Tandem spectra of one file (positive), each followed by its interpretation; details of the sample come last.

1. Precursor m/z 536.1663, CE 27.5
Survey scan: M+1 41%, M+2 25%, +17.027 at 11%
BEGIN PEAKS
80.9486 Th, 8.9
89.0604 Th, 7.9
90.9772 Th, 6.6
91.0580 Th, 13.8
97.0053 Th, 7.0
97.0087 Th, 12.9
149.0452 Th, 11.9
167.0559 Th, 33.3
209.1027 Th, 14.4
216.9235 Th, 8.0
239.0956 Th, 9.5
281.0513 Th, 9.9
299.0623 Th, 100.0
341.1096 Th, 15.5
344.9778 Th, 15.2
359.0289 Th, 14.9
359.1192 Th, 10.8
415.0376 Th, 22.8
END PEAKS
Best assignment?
Reads as siloxane background ion. Observed at 32.4 min.

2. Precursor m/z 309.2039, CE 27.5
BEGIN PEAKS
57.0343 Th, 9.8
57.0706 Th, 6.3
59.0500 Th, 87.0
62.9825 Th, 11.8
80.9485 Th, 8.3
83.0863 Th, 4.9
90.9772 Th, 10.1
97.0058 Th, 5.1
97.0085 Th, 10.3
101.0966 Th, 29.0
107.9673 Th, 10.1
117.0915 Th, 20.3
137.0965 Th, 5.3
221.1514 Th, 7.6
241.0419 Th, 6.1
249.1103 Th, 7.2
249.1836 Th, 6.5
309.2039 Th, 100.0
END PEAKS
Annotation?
Likely 2,2,4-Trimethyl-1,3-pentadienol diisobutyrate, CC(C)C(=O)OCC(C)(C)C(OC(=O)C(C)C)C(C)C (C16H30O4, [M+Na]+). Likely class: Carboxylic acids and derivatives. Another ion of the same compound would help confirm this. The spectrum may be mixed. Observed at 32.4 min.
Assigned peaks: 57.0343: C3H5O+; 57.0706: C4H9+; 59.0500: C3H7O+; 83.0863: C6H11+; 101.0966: C6H13O+; 117.0915: C6H13O2+ (loss of C10H17NaO2); 137.0965: C9H13O+ (loss of C7H17NaO3); 221.1514: C12H22NaO2+ (loss of C4H8O2); 249.1836: C14H26NaO2+ (loss of C2H4O2); 309.2039: C16H30NaO4+ (precursor)

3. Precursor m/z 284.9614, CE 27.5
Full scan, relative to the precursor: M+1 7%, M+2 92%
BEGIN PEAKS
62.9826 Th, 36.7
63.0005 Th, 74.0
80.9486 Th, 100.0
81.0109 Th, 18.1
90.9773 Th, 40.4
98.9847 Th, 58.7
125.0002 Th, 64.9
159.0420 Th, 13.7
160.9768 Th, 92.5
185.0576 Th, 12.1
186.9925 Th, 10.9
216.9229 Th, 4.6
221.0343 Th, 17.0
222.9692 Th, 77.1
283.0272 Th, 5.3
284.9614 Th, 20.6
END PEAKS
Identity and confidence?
C6H12Cl3O4P, seen as [M+H]+; assigned to Tris(2-chloroethyl) phosphate, O=P(OCCCl)(OCCCl)OCCCl. Observed at 32.4 min.
Candidates for C6H12Cl3O4P [M+H]+, with the chance of each: Tris(2-chloroethyl) phosphate, O=P(OCCCl)(OCCCl)OCCCl: 99%; other: 1%

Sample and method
Sample origin: Homo sapiens
Instrument: Thermo Q Exactive Orbitrap
Study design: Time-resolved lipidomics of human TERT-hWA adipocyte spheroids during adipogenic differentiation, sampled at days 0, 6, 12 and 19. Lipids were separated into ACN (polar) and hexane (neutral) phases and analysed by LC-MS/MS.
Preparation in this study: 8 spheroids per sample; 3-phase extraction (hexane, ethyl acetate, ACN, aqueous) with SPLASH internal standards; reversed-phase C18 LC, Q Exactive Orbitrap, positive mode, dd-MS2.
Run details: extract: hexane phase; material: Adipocyte spheroids; method: hexane phase; reversed phase C18; positive mode; time: day 19; treatment: adipogenic differentiation cocktail; strain: TERT-hWA
Data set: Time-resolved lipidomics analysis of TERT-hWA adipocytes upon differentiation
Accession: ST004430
